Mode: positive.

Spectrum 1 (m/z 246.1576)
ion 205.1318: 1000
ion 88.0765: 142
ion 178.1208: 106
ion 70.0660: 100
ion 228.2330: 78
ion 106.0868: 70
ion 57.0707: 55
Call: Tentative composition C12H21N3NaO+. Another ion of the same compound would help confirm this. Estimated probability 0.71. Eluted at 154 s.

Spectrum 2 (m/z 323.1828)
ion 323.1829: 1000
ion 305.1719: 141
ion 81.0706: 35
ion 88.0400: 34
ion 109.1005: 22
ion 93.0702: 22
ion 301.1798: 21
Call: Tentative composition C16H28NaO5+. This scan alone may not settle the call. Eluted at 151 s.

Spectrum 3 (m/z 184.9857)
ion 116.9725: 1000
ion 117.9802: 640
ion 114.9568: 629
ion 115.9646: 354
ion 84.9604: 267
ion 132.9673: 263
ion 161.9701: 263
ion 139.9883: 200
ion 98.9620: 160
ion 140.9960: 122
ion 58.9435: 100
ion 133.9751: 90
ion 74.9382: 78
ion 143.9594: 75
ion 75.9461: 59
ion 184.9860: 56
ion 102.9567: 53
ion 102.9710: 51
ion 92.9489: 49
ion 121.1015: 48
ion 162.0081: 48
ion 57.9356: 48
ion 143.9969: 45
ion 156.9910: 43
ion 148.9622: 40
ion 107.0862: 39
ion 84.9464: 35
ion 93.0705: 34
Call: Reads as inorganic or metal-containing ion. Estimated probability 0.80. Eluted at 147 s.

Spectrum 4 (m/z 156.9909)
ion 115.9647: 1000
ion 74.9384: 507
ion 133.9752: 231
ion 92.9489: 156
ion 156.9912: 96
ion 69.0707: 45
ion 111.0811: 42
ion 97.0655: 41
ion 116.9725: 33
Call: Reads as inorganic or metal-containing ion. Estimated probability 0.80. Eluted at 146 s.

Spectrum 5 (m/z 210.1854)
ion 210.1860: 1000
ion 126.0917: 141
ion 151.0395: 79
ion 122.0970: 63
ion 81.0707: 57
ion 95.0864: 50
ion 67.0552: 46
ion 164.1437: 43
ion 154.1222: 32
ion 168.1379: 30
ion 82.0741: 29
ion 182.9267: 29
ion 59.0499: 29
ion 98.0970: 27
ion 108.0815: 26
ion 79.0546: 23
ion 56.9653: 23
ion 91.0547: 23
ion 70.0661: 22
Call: Mass differences fit C2H6O to 164.1437. Tentative composition C13H24NO+. Estimated probability 0.76. Eluted at 161 s.
Ranked candidates for C13H23NO [M+H]+: SW-B, CCCCC(C)C=C(C)C=C(C)C(N)=O (20%) | Labienoxime, C=CC(C)=CCC(C)(C)C(=NO)C(C)C (8%) | 3-(2,2-dimethyloxan-4-yl)-4-methylpentanenitrile, CC(C)C(CC#N)C1CCOC(C)(C)C1 (4%) | something else (68%)

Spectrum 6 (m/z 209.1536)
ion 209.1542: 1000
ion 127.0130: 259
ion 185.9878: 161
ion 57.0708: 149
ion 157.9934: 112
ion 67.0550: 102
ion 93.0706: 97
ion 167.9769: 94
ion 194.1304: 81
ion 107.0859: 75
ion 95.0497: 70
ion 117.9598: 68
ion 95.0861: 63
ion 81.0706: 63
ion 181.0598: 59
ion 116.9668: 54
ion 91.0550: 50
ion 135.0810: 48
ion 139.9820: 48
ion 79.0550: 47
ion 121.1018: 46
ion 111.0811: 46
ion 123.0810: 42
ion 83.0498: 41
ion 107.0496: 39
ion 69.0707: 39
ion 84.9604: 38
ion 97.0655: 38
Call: Tentative composition C13H21O2+. Estimated probability 0.73. Eluted at 150 s.

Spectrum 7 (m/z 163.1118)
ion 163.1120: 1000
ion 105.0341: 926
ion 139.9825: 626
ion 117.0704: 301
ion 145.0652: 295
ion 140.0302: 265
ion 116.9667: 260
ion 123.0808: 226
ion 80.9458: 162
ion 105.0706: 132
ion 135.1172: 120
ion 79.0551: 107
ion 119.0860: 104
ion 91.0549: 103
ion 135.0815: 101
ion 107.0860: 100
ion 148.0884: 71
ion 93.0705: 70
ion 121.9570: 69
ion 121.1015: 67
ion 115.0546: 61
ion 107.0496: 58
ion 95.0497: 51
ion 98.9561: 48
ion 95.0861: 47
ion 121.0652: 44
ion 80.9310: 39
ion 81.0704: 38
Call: Mass differences fit CO to 135.1172, C2H4 to 135.0815, C2H6O to 117.0704. Tentative composition C11H15O+. Estimated probability 0.89. Eluted at 159 s.

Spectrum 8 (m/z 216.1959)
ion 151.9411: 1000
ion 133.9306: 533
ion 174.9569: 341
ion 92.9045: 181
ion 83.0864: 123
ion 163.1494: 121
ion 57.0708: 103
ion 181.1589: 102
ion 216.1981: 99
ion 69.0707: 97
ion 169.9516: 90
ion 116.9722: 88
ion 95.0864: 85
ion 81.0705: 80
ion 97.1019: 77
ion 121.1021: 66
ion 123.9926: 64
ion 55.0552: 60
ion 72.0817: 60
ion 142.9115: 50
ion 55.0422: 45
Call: Mass differences fit H2O + NH3 to 181.1589. Ion formula C12H26NO2+; adduct and structure open. This scan alone may not settle the call. Much of the strong signal is not assigned to this ion. Eluted at 155 s.

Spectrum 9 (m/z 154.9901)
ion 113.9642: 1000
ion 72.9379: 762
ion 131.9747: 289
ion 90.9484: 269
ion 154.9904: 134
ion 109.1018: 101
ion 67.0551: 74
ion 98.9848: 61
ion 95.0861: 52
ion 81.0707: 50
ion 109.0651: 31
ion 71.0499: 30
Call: Reads as inorganic or metal-containing ion. Estimated probability 0.80. Eluted at 148 s.

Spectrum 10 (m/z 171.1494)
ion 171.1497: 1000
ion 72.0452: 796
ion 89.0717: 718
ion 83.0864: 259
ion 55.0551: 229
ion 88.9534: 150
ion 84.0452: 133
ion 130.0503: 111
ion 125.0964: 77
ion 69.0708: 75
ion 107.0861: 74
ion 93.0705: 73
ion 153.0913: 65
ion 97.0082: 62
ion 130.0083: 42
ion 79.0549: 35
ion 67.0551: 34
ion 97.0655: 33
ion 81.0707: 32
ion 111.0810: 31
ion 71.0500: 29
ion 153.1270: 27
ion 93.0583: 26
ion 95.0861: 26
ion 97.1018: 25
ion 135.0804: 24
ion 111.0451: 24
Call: C9H19N2O+; most likely C9H18N2O as [M+H]+. No structure assigned. Estimated probability 0.90. Eluted at 147 s.
Ranked candidates for C9H18N2O [M+H]+: 3-Cyclohexyl-1,1-dimethylurea, CN(C)C(=O)NC1CCCCC1 (39%) | something else (61%)

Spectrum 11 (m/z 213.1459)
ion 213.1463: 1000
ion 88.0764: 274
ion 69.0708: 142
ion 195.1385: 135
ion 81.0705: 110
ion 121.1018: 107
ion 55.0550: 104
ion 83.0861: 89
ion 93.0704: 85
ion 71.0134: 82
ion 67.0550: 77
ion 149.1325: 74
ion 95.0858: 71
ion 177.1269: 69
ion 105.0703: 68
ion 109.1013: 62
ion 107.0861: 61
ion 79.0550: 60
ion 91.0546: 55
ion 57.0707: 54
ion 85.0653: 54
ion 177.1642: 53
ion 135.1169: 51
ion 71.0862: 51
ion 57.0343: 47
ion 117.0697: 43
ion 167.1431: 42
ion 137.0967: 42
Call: Mass differences fit 2 H2O to 177.1269. By mass alone: 137.0967 C9H13O+, 71.0862 C5H11+, 57.0707 C4H9+. Eluted at 159 s.

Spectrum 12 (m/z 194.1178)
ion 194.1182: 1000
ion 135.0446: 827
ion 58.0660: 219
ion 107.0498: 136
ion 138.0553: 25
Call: Mass differences fit C3H9N to 135.0446. C11H16NO2+; most likely C11H16NO2 as [M]+. No structure assigned. Estimated probability 0.87. Eluted at 158 s.
Ranked candidates for C11H16NO2 [M]+: (4-carboxyphenyl)methyl-trimethylazanium, C[N+](C)(C)Cc1ccc(C(=O)O)cc1 (57%) | (3-carboxyphenyl)methyl-trimethylazanium, C[N+](C)(C)Cc1cccc(C(=O)O)c1 (6%) | something else (37%)

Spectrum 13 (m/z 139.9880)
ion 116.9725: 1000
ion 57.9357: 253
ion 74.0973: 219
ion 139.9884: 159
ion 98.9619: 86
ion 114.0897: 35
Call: Reads as inorganic or metal-containing ion. Estimated probability 0.80. Eluted at 161 s.

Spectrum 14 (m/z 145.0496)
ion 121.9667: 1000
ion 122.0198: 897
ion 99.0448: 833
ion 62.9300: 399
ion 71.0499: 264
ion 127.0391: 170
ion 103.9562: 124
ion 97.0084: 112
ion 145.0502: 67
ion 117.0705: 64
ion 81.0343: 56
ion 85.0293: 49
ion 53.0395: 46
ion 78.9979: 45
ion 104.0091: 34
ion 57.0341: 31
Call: Mass differences fit H2O to 127.0391, CH2O2 to 99.0448, C2H2O3 to 71.0499. Assigned ions: 99.0448 C5H7O2+, 71.0499 C4H7O+. Ion formula C6H9O4+; adduct and structure open. Much of the strong signal is not assigned to this ion. Eluted at 150 s.

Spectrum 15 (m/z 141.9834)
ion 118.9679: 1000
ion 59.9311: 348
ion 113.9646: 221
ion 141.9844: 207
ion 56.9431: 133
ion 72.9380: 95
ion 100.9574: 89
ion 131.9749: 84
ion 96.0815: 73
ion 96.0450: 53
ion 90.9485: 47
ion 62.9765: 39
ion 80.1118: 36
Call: Reads as inorganic or metal-containing ion. Estimated probability 0.80. Eluted at 152 s.

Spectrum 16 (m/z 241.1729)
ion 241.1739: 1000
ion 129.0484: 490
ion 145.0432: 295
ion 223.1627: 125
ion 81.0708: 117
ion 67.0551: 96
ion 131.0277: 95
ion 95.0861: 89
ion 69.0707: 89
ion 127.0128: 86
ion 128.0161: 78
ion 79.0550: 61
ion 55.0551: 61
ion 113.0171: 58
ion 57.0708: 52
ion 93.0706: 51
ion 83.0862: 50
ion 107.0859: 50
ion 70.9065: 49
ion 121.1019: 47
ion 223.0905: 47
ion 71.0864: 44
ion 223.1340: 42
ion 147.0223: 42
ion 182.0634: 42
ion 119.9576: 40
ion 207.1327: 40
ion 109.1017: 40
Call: Mass differences fit H2O to 223.1627. By mass alone: 95.0861 C7H11+, 93.0706 C7H9+, 81.0708 C6H9+, 79.0550 C6H7+, 69.0707 C5H9+, 67.0551 C5H7+, 57.0708 C4H9+, 55.0551 C4H7+. Eluted at 150 s.

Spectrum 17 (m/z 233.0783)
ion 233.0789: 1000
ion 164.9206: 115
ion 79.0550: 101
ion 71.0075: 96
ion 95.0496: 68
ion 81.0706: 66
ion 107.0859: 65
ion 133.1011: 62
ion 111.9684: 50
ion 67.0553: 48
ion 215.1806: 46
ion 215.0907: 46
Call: Tentative composition C11H14NaO4+. Estimated probability 0.62. Eluted at 150 s.
Ranked candidates for C11H14O4 [M+Na]+: Dimethyl carbate, COC(=O)C1C2C=CC(C2)C1C(=O)OC (50%) | something else (50%)

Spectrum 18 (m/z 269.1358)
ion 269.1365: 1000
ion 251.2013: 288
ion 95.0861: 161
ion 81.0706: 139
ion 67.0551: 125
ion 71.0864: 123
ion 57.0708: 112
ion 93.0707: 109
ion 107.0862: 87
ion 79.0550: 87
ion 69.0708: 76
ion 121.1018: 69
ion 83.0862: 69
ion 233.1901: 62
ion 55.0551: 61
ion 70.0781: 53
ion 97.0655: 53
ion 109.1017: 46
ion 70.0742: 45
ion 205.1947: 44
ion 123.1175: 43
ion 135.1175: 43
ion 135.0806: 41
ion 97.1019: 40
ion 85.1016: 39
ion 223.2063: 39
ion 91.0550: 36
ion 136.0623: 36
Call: Ion formula C12H22NaO5+; adduct and structure open. Another ion of the same compound would help confirm this. Estimated probability 0.91. Eluted at 147 s.

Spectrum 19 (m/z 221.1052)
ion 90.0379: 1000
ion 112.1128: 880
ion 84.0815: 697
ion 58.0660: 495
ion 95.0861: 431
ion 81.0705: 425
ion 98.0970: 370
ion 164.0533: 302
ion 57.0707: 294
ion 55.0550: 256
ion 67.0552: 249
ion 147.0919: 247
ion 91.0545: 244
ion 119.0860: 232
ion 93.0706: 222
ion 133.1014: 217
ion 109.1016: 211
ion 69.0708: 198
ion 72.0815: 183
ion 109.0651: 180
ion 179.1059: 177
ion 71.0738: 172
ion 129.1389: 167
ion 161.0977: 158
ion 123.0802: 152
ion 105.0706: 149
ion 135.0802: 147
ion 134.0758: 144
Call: By mass alone: 112.1128 C7H14N+, 98.0970 C6H12N+, 95.0861 C7H11+, 84.0815 C5H10N+, 81.0705 C6H9+, 58.0660 C3H8N+, 57.0707 C4H9+, 55.0550 C4H7+. Often a marker: 84.0815 (lysine or pipecolate immonium); isomers are possible. Eluted at 154 s.

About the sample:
Acquired on: Q Exactive Plus
Sample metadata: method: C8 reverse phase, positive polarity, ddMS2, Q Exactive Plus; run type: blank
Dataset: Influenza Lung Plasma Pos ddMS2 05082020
